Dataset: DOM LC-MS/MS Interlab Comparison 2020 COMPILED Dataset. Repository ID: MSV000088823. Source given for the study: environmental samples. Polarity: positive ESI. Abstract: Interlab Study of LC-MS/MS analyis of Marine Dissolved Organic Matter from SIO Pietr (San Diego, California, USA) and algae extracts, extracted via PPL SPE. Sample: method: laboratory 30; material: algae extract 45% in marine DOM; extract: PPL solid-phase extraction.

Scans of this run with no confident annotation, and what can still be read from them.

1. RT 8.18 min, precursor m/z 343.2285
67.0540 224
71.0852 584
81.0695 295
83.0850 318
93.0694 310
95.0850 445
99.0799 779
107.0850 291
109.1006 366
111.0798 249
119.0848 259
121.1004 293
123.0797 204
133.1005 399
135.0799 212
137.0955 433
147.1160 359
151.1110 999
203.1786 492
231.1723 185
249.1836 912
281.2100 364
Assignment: Formula candidates: C19H35O3S+ (100% of fragment height). If C19H35O3S+: fragments: 281.2100 C17H29O3+, 249.1836 C16H25O2+, 231.1723 C16H23O+, 203.1786 C15H23+, 151.1110 C10H15O+, 147.1160 C11H15+, 137.0955 C9H13O+, 135.0799 C9H11O+, 133.1005 C10H13+, 123.0797 C8H11O+, 121.1004 C9H13+, 119.0848 C9H11+, 111.0798 C7H11O+, 109.1006 C8H13+, 107.0850 C8H11+, 99.0799 C6H11O+, 95.0850 C7H11+, 93.0694 C7H9+, 83.0850 C6H11+, 81.0695 C6H9+, 71.0852 C5H11+, 67.0540 C5H7+. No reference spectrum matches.

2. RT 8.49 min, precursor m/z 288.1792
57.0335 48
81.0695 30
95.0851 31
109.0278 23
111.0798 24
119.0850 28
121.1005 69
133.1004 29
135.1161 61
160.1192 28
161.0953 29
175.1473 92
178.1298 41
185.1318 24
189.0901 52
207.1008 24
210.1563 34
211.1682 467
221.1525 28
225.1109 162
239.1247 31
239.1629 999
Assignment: Ion formula probably C14H26NO5+.

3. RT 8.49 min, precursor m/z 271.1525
57.0335 141 C3H5O+
81.0695 86 C6H9+
85.0642 68 C5H9O+
93.0693 69 C7H9+
95.0850 108 C7H11+
109.0278 129 C6H5O2+
109.1007 61 C8H13+
111.0798 71 C7H11O+
119.0849 84 C9H11+
121.1005 157 C9H13+
133.1004 96 C10H13+
135.1162 128 C10H15+
161.0952 122 C11H13O+
175.1472 200 C13H19+
189.0899 173 C12H13O2+
207.1004 77 C12H15O3+
211.1681 776
221.1525 67
225.1107 310 C12H17O4+
235.1679 69
239.1628 999
240.2308 425
Assignment: Ion C14H23O5+, likely [M+H]+ of C14H22O5; structure open. Confidence 0.89.

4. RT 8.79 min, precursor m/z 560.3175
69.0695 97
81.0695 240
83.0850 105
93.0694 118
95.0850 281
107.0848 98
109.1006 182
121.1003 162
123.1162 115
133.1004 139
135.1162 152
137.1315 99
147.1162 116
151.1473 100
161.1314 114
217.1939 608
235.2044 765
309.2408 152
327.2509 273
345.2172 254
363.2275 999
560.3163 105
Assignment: By mass alone: 161.1314 C12H17+, 151.1473 C11H19+, 147.1162 C11H15+, 137.1315 C10H17+, 135.1162 C10H15+, 133.1004 C10H13+, 123.1162 C9H15+, 121.1003 C9H13+, 109.1006 C8H13+, 107.0848 C8H11+, 95.0850 C7H11+, 93.0694 C7H9+, 83.0850 C6H11+, 81.0695 C6H9+, 69.0695 C5H9+. No formula scored well. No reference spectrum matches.

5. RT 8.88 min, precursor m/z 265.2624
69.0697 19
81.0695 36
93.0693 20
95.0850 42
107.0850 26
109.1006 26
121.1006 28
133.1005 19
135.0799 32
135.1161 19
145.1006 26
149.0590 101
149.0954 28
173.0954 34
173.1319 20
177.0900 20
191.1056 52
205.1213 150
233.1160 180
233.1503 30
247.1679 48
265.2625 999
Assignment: By mass alone: 135.1161 C10H15+, 121.1006 C9H13+, 109.1006 C8H13+, 107.0850 C8H11+, 95.0850 C7H11+, 93.0693 C7H9+, 81.0695 C6H9+, 69.0697 C5H9+. No formula scored well. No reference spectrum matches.

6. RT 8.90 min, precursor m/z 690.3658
81.0695 251 C6H9+
85.0279 441 C4H5O2+
91.0385 460 C3H7O3+
93.0694 288 C7H9+
95.0850 283 C7H11+
105.0694 321 C8H9+
107.0849 237 C8H11+
119.0849 371 C9H11+
121.1004 297 C9H13+
131.0849 323 C10H11+
133.1004 375 C10H13+
145.0488 289 C6H9O4+
145.1005 337 C11H13+
147.1161 239 C11H15+
159.1158 333 C12H15+
163.0592 352 C6H11O5+
173.1315 409 C13H17+
213.1624 277 C16H21+
215.1783 999 C16H23+
229.1938 518 C17H25+
239.1779 589 C18H23+
257.1885 778 C18H25O+
Assignment: Ion formula probably C33H56NO14+.

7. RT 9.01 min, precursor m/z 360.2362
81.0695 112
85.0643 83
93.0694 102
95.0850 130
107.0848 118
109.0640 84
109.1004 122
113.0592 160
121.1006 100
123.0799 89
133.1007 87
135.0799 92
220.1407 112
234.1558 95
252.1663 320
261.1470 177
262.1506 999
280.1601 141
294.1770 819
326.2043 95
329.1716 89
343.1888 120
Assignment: Ion formula C18H34NO6+; adduct and structure open. A better scan would help confirm this. Much of the strong signal is not assigned to this ion.

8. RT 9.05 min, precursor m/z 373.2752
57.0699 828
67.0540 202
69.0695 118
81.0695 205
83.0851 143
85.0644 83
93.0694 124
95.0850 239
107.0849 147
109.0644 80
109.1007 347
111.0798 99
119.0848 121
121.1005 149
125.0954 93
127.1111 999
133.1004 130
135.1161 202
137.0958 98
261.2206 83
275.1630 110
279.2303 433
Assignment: By mass alone: 137.0958 C9H13O+, 135.1161 C10H15+, 133.1004 C10H13+, 127.1111 C8H15O+, 125.0954 C8H13O+, 121.1005 C9H13+, 119.0848 C9H11+, 111.0798 C7H11O+, 109.1007 C8H13+, 109.0644 C7H9O+, 107.0849 C8H11+, 95.0850 C7H11+, 93.0694 C7H9+, 85.0644 C5H9O+, 83.0851 C6H11+, 81.0695 C6H9+, 69.0695 C5H9+, 67.0540 C5H7+, 57.0699 C4H9+. Formula candidates: C21H41O3S+ (96% of fragment height). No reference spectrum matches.

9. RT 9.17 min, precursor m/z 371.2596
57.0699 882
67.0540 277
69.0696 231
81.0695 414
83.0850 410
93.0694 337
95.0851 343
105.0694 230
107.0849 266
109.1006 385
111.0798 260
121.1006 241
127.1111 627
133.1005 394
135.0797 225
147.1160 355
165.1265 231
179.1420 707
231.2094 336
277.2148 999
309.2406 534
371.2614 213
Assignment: Formula candidates: C21H39O3S+ (100% of fragment height). If C21H39O3S+: main product ions: 309.2406 C19H33O3+, 277.2148 C18H29O2+, 231.2094 C17H27+, 179.1420 C12H19O+, 165.1265 C11H17O+, 147.1160 C11H15+, 135.0797 C9H11O+, 133.1005 C10H13+, 127.1111 C8H15O+, 121.1006 C9H13+, 111.0798 C7H11O+, 109.1006 C8H13+, 107.0849 C8H11+, 105.0694 C8H9+, 95.0851 C7H11+, 93.0694 C7H9+, 83.0850 C6H11+, 81.0695 C6H9+, 69.0696 C5H9+, 67.0540 C5H7+, 57.0699 C4H9+. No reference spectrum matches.

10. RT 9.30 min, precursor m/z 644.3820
57.0699 84 C4H9+
61.0282 39
69.0695 37
71.0853 102 C5H11+
81.0694 85 C6H9+
83.0851 33
85.0279 123 C4H5O2+
85.1007 81 C6H13+
91.0385 134 C3H7O3+
95.0849 136 C7H11+
97.0282 58 C5H5O2+
97.1006 36
109.1006 75 C8H13+
111.1162 47 C8H15+
123.1162 50 C9H15+
127.0388 54 C6H7O3+
145.0486 106 C6H9O4+
163.0592 116 C6H11O5+
211.2045 352 C14H27O+
229.2142 50 C14H29O2+
285.2410 999 C17H33O3+
303.2515 399 C17H35O4+
Assignment: Ion formula probably C29H58NO14+.

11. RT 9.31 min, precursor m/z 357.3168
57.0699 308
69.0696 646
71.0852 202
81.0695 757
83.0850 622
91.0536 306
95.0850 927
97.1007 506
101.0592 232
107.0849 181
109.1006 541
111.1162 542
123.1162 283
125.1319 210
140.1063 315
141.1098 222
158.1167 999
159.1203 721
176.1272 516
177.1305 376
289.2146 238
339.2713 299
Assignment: By mass alone: 140.1063 C8H14NO+, 125.1319 C9H17+, 123.1162 C9H15+, 111.1162 C8H15+, 109.1006 C8H13+, 107.0849 C8H11+, 101.0592 C5H9O2+, 97.1007 C7H13+, 95.0850 C7H11+, 91.0536 C7H7+, 83.0850 C6H11+, 81.0695 C6H9+, 71.0852 C5H11+, 69.0696 C5H9+, 57.0699 C4H9+. Possible markers: 91.0536 (benzyl or tropylium). No formula scored well. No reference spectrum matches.

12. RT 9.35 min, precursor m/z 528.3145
81.0695 382 C6H9+
91.0538 301 C7H7+
93.0693 384 C7H9+
95.0849 402 C7H11+
105.0693 487 C8H9+
107.0851 331 C8H11+
109.1005 329 C8H13+
119.0849 506 C9H11+
121.1004 382 C9H13+
131.0849 546 C10H11+
133.1005 472 C10H13+
145.1005 458 C11H13+
147.1158 289 C11H15+
159.1161 490 C12H15+
161.1314 331 C12H17+
173.1316 497 C13H17+
175.1470 321 C13H19+
213.1625 352 C16H21+
215.1783 999 C16H23+
229.1938 511 C17H25+
239.1780 661 C18H23+
257.1886 596 C18H25O+
Assignment: Ion formula probably C27H46NO9+. Confidence 0.60.

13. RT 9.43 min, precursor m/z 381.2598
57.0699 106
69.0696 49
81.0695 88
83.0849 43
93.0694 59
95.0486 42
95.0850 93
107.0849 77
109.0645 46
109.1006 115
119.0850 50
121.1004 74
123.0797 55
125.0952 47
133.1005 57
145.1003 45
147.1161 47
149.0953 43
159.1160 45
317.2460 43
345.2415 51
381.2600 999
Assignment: By mass alone: 159.1160 C12H15+, 149.0953 C10H13O+, 147.1161 C11H15+, 145.1003 C11H13+, 133.1005 C10H13+, 125.0952 C8H13O+, 123.0797 C8H11O+, 121.1004 C9H13+, 119.0850 C9H11+, 109.1006 C8H13+, 109.0645 C7H9O+, 107.0849 C8H11+, 95.0850 C7H11+, 95.0486 C6H7O+, 93.0694 C7H9+, 83.0849 C6H11+, 81.0695 C6H9+, 69.0696 C5H9+, 57.0699 C4H9+. No formula scored well. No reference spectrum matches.

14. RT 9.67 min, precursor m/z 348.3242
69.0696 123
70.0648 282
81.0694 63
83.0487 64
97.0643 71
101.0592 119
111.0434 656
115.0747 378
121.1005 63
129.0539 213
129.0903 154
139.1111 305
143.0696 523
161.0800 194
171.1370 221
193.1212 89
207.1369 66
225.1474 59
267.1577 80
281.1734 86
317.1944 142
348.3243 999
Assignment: Ion formula probably C23H42NO+. A better scan would help confirm this. Much of the strong signal is not assigned to this ion.

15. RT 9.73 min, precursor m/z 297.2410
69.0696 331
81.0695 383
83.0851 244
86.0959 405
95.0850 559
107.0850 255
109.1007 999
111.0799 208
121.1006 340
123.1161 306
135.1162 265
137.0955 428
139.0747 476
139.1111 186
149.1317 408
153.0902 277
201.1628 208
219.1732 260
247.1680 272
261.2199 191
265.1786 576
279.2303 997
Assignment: Neutral losses: H2O to 279.2303, 2 H2O to 261.2199. By mass alone: 153.0902 C9H13O2+, 149.1317 C11H17+, 139.1111 C9H15O+, 139.0747 C8H11O2+, 137.0955 C9H13O+, 135.1162 C10H15+, 123.1161 C9H15+, 121.1006 C9H13+, 111.0799 C7H11O+, 109.1007 C8H13+, 107.0850 C8H11+, 95.0850 C7H11+, 86.0959 C5H12N+, 83.0851 C6H11+, 81.0695 C6H9+, 69.0696 C5H9+. Possible markers: 86.0959 (leucine or isoleucine immonium). No formula scored well. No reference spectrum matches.

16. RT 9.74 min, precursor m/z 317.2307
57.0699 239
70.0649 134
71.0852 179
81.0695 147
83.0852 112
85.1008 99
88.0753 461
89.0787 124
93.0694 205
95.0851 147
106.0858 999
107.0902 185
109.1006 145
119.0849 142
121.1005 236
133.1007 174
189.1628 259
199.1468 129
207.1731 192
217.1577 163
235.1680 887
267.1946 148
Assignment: By mass alone: 133.1007 C10H13+, 121.1005 C9H13+, 119.0849 C9H11+, 109.1006 C8H13+, 106.0858 C4H12NO2+, 95.0851 C7H11+, 93.0694 C7H9+, 88.0753 C4H10NO+, 85.1008 C6H13+, 83.0852 C6H11+, 81.0695 C6H9+, 71.0852 C5H11+, 70.0649 C4H8N+, 57.0699 C4H9+. No formula scored well. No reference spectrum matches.

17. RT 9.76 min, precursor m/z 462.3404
60.0807 29
71.8772 36
73.0281 29
86.0960 30
104.1065 780 C5H14NO+
132.1013 155 C6H14NO2+
462.3402 999 C24H48NO7+ precursor
Assignment: Tentatively LDGCC 14:0, CCCCCCCCCCCCCC(=O)OCC(O)COC(OCC[N+](C)(C)C)C(=O)[O-] or a related isomer (C24H47NO7, [M+H]+). Confidence 0.63.
Candidates for C24H47NO7 [M+H]+, with the chance of each: 63% LDGCC 14:0, CCCCCCCCCCCCCC(=O)OCC(O)COC(OCC[N+](C)(C)C)C(=O)[O-]; 37% other

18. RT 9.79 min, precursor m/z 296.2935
57.0699 211 C4H9+
67.0540 82 C5H7+
69.0697 68 C5H9+
72.0804 999 C4H10N+
81.0695 113 C6H9+
86.0959 130 C5H12N+
95.0850 120 C7H11+
109.1006 118 C8H13+
119.0848 39
121.1005 46 C9H13+
123.1162 56 C9H15+
127.1111 221 C8H15O+
135.1160 72 C10H15+
169.1215 83
196.2050 141 C13H26N+
210.2206 106 C14H28N+
236.1997 149
250.2149 62
261.2204 38
265.1788 55
279.2306 197
296.2940 61 C19H38NO+ precursor
Assignment: Ion C19H38NO+, likely [M+H]+ of C19H37NO; structure open. Confidence 0.84.

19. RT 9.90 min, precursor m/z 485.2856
57.0335 48 C3H5O+
57.0699 130 C4H9+
67.0540 40 C5H7+
69.0696 55 C5H9+
71.0852 134 C5H11+
81.0695 74 C6H9+
83.0850 75 C6H11+
85.1007 83 C6H13+
89.0593 27
93.0694 33
95.0850 115 C7H11+
97.1008 48 C7H13+
107.0850 42 C8H11+
109.1006 97 C8H13+
119.0848 30
121.1005 34
123.0795 28
123.1162 40 C9H15+
125.0955 28
239.2357 28
257.2456 33
313.2721 999 C19H37O3+
Assignment: Probably LPG 16:0, C22H45O9P, as [M+H]+. Confidence 0.80.

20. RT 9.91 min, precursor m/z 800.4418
67.0540 176 C5H7+
81.0695 235 C6H9+
95.0850 247 C7H11+
107.0486 198 C7H7O+
109.1008 199 C8H13+
111.0435 179 C6H7O2+
121.1005 225 C9H13+
135.1161 244 C10H15+
145.1005 228 C11H13+
163.1109 462 C11H15O+
173.0952 273 C12H13O+
181.1213 241 C11H17O2+
191.1059 371 C12H15O2+
209.1160 231 C12H17O3+
227.1264 389 C12H19O4+
265.1422 620 C15H21O4+
283.1526 999 C15H23O5+
301.1629 269 C15H25O6+
313.2721 936 C19H37O3+
521.3815 656 C31H53O6+
539.3914 408 C31H55O7+
729.3853 169 C37H61O12S+
Assignment: A weak lead: SQDG 28:2;O3, C37H66O15S, [M+NH4]+. A better scan would help confirm this. Confidence 0.70.

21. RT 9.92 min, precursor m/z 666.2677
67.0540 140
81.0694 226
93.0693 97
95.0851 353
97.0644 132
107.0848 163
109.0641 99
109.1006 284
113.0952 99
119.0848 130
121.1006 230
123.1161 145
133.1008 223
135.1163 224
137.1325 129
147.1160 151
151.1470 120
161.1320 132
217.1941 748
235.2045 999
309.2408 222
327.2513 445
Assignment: By mass alone: 161.1320 C12H17+, 151.1470 C11H19+, 147.1160 C11H15+, 135.1163 C10H15+, 133.1008 C10H13+, 123.1161 C9H15+, 121.1006 C9H13+, 119.0848 C9H11+, 113.0952 C7H13O+, 109.1006 C8H13+, 109.0641 C7H9O+, 107.0848 C8H11+, 97.0644 C6H9O+, 95.0851 C7H11+, 93.0693 C7H9+, 81.0694 C6H9+, 67.0540 C5H7+. Formula candidates: C27H44N3O16+ (96% of fragment height). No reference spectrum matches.

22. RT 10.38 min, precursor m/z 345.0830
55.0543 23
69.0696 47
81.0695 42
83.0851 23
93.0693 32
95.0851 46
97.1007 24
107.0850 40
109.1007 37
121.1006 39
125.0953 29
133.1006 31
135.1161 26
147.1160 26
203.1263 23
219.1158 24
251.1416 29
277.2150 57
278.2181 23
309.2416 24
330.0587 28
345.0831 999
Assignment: By mass alone: 135.1161 C10H15+, 133.1006 C10H13+, 125.0953 C8H13O+, 121.1006 C9H13+, 109.1007 C8H13+, 107.0850 C8H11+, 97.1007 C7H13+, 95.0851 C7H11+, 93.0693 C7H9+, 83.0851 C6H11+, 81.0695 C6H9+, 69.0696 C5H9+, 55.0543 C4H7+. No formula scored well. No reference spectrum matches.
